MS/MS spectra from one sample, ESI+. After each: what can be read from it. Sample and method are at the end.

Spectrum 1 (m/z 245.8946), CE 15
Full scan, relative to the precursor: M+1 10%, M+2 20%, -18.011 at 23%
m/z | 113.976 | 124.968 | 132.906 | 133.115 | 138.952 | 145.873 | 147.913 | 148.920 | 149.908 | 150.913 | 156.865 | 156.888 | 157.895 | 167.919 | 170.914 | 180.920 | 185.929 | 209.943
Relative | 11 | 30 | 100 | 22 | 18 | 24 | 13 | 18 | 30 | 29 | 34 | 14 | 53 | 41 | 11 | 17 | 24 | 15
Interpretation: Reads as inorganic or metal-containing ion. A better scan would help confirm this. Observed at 0.3 min.

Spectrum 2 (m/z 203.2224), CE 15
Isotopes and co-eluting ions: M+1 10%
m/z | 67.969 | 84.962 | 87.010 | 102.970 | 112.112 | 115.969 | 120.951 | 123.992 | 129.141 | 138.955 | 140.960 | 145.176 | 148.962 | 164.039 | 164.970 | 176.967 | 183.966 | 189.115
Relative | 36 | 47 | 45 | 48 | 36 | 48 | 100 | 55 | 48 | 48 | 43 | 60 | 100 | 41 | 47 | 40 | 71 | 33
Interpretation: Ion formula C10H27N4+; adduct and structure open. A better scan would help confirm this. Much of the strong signal is not assigned to this ion. Observed at 0.6 min.

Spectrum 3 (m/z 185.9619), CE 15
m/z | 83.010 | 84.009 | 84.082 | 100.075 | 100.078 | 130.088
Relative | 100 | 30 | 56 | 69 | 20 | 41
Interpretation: No confident formula. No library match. Observed at 0.7 min.

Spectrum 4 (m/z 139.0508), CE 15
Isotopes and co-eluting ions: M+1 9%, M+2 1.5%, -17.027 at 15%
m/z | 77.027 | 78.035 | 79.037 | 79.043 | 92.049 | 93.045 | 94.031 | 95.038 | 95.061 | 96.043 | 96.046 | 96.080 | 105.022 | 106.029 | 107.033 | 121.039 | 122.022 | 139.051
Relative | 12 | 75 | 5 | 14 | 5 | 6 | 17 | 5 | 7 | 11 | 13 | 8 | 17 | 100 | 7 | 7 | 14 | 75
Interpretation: C6H7N2O2+; most likely C6H6N2O2 as [M+H]+. No structure assigned. Observed at 0.9 min.

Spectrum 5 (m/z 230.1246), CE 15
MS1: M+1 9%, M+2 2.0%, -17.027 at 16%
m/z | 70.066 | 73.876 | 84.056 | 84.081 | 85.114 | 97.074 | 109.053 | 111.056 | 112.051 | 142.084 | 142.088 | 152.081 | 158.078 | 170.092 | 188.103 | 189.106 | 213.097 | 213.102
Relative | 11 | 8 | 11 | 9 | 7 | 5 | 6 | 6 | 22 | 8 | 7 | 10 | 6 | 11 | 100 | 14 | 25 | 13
ion | C4H8N+ | - | C3H6N3+ | C5H10N+ | - | - | - | C5H7N2O+ | C4H6N3O+ | - | - | - | - | C7H12N3O2+ | C7H14N3O3+ | - | - | -
Interpretation: Best ion formula, uncertain: C8H16N5O3+. Observed at 0.9 min.

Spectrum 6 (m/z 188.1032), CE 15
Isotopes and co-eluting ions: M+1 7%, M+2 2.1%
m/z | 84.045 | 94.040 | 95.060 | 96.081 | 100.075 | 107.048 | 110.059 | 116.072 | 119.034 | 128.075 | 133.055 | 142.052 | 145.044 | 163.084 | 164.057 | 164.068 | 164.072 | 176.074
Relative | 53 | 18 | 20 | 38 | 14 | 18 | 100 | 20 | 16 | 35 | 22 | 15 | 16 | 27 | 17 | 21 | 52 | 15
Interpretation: No confident formula. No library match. Observed at 1.0 min.

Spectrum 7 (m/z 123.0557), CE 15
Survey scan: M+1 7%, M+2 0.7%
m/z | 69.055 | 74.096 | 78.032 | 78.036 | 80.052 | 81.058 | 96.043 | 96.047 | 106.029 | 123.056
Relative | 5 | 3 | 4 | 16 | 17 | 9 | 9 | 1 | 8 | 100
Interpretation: Ion formula C6H7N2O+; adduct and structure open. A better scan would help confirm this. Observed at 1.1 min.

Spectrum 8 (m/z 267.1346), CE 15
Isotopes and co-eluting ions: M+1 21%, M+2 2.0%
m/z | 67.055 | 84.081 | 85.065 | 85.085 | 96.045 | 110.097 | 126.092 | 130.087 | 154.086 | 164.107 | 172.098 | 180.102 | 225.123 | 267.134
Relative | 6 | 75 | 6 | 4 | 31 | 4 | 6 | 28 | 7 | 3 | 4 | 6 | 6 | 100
ion | C5H7+ | C5H10N+ | C5H9O+ | - | C5H6NO+ | C7H12N+ | C7H12NO+ | C6H12NO2+ | C8H12NO2+ | C10H14NO+ | C8H14NO3+ | C10H14NO2+ | C11H17N2O3+ | C13H19N2O4+ precursor
Interpretation: C13H19N2O4+; most likely C13H18N2O4 as [M+H]+. No structure assigned. Observed at 1.1 min.
Chance of each structure for C13H18N2O4 [M+H]+: CC(=O)NC(CCCCn1ccc(=O)cc1)C(=O)O (in silico) (12%); CC(=O)NC(CCCC[n+]1cccc(O)c1)C(=O)[O-] (in silico) (3%); not listed (85%)

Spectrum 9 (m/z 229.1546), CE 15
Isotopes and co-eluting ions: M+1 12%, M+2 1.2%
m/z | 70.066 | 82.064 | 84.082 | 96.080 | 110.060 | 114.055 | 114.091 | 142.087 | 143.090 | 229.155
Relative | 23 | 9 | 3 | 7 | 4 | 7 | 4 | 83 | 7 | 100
ion | C4H8N+ | - | C5H10N+ | - | C6H8NO+ | C5H8NO2+ | C6H12NO+ | C7H12NO2+ | - | C11H21N2O3+ precursor
Interpretation: [M]+ of C11H21N2O3; best candidate, uncertain: Tmap, CC(C(=O)N1CCCC1C(=O)[O-])[N+](C)(C)C. Observed at 1.1 min.
Chance of each structure for C11H20N2O3 [M]+: Tmap, CC(C(=O)N1CCCC1C(=O)[O-])[N+](C)(C)C (57%); not listed (43%)

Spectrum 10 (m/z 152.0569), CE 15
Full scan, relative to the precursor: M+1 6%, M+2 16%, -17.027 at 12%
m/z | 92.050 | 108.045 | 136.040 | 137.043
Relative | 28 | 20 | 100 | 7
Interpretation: Ion formula C5H6N5O+; adduct and structure open. A better scan would help confirm this. Much of the strong signal is not assigned to this ion. Observed at 1.2 min.

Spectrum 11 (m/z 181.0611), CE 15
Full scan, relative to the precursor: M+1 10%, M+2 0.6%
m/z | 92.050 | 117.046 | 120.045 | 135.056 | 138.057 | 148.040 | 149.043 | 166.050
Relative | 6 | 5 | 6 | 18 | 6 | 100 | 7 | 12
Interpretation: C8H9N2O3+; most likely C8H8N2O3 as [M+H]+. No structure assigned. Observed at 1.3 min.

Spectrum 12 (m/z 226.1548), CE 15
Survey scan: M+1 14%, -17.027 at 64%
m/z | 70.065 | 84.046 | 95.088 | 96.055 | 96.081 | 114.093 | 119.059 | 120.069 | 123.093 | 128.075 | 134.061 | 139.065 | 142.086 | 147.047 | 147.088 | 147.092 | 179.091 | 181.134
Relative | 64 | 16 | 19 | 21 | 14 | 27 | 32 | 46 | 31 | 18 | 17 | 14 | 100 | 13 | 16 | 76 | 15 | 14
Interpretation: Mass differences fit CH3NO to 181.134. No confident formula. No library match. Observed at 1.3 min.

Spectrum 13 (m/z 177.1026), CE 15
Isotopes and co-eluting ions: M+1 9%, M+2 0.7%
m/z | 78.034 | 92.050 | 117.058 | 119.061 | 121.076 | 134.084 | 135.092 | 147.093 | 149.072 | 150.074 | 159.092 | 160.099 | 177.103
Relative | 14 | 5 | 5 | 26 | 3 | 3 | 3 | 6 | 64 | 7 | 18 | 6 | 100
ion | C5H4N+ | C6H6N+ | - | C7H7N2+ | C7H9N2+ | - | C8H11N2+ | C9H11N2+ | C8H9N2O+ | - | C10H11N2+ | - | C10H13N2O+ precursor
Interpretation: Best ion formula, uncertain: C10H13N2O+. Observed at 1.4 min.

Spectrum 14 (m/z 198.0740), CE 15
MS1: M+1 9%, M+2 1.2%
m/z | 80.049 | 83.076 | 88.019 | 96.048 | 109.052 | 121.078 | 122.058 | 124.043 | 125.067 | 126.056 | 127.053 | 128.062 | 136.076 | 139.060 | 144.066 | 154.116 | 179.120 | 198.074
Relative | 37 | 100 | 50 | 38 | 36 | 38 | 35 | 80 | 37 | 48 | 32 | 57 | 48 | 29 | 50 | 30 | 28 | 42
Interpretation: No confident formula. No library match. Observed at 1.5 min.

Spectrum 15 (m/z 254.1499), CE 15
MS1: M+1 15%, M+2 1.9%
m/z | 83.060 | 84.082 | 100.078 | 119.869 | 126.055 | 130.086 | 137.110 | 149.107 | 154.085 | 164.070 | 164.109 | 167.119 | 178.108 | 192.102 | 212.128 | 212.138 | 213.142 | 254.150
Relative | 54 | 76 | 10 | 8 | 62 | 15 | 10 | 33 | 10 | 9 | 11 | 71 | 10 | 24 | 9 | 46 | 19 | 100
ion | C4H7N2+ | C5H10N+ | - | - | C6H8NO2+ | C6H12NO2+ | - | - | - | C9H10NO2+ | C10H14NO+ | C9H15N2O+ | - | C11H14NO2+ | C11H18NO3+ | - | - | C12H20N3O3+ precursor
Interpretation: C12H20N3O3+; most likely C12H19N3O3 as [M+H]+. No structure assigned. A better scan would help confirm this. Observed at 1.5 min.
Chance of each structure for C12H19N3O3 [M+H]+: CC(=O)NCCCC1NC(=O)C2CCCN2C1=O (in silico) (19%); not listed (81%)

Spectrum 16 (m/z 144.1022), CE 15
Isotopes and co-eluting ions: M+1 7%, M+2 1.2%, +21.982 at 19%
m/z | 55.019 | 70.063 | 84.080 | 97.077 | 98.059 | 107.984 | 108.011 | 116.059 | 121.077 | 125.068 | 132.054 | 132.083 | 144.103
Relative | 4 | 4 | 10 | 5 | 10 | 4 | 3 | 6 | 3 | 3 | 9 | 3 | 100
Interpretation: Best ion formula, uncertain: C7H14NO2+. Observed at 1.5 min.

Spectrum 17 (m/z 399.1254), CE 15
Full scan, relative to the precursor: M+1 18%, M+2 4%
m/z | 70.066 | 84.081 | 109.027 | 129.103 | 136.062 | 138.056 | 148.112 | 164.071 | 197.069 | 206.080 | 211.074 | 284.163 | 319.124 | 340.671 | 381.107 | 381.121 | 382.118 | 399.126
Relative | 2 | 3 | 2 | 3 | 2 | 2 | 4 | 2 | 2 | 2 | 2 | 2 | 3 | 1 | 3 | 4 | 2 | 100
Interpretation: No confident formula. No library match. Observed at 1.6 min.

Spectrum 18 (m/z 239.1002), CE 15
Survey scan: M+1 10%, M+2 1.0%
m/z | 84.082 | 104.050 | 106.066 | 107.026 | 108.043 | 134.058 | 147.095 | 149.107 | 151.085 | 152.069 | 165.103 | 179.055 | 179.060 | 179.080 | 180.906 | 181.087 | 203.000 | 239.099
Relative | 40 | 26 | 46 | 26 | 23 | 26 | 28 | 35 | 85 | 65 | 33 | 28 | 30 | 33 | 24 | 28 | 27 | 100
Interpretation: Mass differences fit C2H4O2 to 179.080. No confident formula. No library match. Observed at 1.6 min.

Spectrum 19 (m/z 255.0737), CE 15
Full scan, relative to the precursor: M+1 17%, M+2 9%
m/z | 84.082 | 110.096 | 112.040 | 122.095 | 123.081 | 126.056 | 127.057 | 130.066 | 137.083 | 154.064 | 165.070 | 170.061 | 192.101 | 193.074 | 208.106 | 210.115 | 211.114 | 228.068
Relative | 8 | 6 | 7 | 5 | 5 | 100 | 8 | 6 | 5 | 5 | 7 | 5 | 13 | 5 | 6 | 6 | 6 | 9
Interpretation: No confident formula. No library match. Observed at 1.7 min.

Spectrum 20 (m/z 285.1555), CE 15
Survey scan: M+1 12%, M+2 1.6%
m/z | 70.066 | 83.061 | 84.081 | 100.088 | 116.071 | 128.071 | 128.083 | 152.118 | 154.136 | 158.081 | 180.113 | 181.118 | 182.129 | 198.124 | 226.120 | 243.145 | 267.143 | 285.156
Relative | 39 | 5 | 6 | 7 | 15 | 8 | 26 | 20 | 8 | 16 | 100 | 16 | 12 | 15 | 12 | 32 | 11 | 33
ion | C4H8N+ | C4H7N2+ | C5H10N+ | - | C5H10NO2+ | C6H10NO2+ | C5H10N3O+ | C8H14N3+ | - | C7H12NO3+ | C9H14N3O+ | - | C9H16N3O+ | C9H16N3O2+ | C10H16N3O3+ | C10H19N4O3+ | - | C12H21N4O4+ precursor
Interpretation: C12H21N4O4+; most likely C12H20N4O4 as [M+H]+. No structure assigned. Likely class: Carboxylic acids and derivatives. Observed at 1.7 min.
Chance of each structure for C12H20N4O4 [M+H]+: CC(=O)NC(CCCN=C1NC(=O)C(C)N1C)C(=O)O (in silico) (13%); not listed (87%)

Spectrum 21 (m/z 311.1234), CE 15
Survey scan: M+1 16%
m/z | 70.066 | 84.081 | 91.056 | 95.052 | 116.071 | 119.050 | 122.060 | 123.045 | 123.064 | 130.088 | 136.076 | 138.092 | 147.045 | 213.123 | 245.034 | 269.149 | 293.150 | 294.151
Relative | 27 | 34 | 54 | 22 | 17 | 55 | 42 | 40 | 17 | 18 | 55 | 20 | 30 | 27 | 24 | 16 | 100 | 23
ion | C4H8N+ | C5H10N+ | C7H7+ | - | C5H10NO2+ | C8H7O+ | C7H8NO+ | C7H7O2+ | - | C6H12NO2+ | C8H10NO+ | C8H12NO+ | C9H7O2+ | C10H17N2O3+ | - | - | - | -
Interpretation: Best ion formula, uncertain: C14H19N2O6+. Observed at 1.7 min.

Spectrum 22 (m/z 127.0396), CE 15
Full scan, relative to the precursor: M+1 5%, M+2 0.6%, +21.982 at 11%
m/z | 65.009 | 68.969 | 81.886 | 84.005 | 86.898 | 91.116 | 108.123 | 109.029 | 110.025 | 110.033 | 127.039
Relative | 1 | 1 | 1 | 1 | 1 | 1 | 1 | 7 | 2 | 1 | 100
ion | - | - | - | - | - | - | - | C6H5O2+ | - | - | C6H7O3+ precursor
Interpretation: Ion formula C6H7O3+; adduct and structure open. A better scan would help confirm this. Observed at 1.8 min.

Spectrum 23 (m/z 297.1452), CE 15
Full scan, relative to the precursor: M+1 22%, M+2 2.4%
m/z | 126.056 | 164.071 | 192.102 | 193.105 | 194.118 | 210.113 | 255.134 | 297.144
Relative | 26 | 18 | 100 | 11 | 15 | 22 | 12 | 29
ion | C6H8NO2+ | C9H10NO2+ | C11H14NO2+ | - | C11H16NO2+ | C11H16NO3+ | C12H19N2O4+ | C14H21N2O5+ precursor
Interpretation: Best ion formula, uncertain: C14H21N2O5+. Likely class: Carboxylic acids and derivatives. Observed at 1.9 min.
Chance of each structure for C14H20N2O5 [M+H]+: CC(=O)NC(CCCCn1cc(O)c(=O)cc1C)C(=O)O (in silico) (9%); CC(=O)NC(CCCCn1ccc(=O)c(O)c1C)C(=O)O (in silico) (4%); not listed (87%)

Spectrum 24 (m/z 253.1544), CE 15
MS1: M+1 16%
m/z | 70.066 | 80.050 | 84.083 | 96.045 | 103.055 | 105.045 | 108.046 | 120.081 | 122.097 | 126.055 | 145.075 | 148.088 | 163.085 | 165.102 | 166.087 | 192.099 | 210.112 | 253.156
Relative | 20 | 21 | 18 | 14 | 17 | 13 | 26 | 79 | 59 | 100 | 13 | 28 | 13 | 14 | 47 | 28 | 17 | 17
ion | C4H8N+ | C5H6N+ | - | C5H6NO+ | C8H7+ | C6H5N2+ | C6H6NO+ | C8H10N+ | C8H12N+ | C6H8NO2+ | - | C10H12O+• | - | C9H13N2O+ | C9H12NO2+ | - | C11H16NO3+ | C13H21N2O3+ precursor
Interpretation: Best ion formula, uncertain: C13H21N2O3+. This spectrum alone may not be enough to confirm it. Observed at 1.9 min.

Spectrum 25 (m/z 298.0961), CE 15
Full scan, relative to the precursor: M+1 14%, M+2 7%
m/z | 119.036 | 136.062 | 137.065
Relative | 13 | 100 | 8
ion | C5H3N4+ | C5H6N5+ protonated adenine | -
Interpretation: Likely 5'-methylthioadenosine, CSCC1OC(n2cnc3c(N)ncnc32)C(O)C1O (C11H15N5O3S, [M+H]+). Observed at 2.0 min.
Chance of each structure for C11H15N5O3S [M+H]+: 5'-methylthioadenosine, CSCC1OC(n2cnc3c(N)ncnc32)C(O)C1O (73%); not listed (27%)

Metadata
Mass spectrometer: Waters SYNAPT G2-S
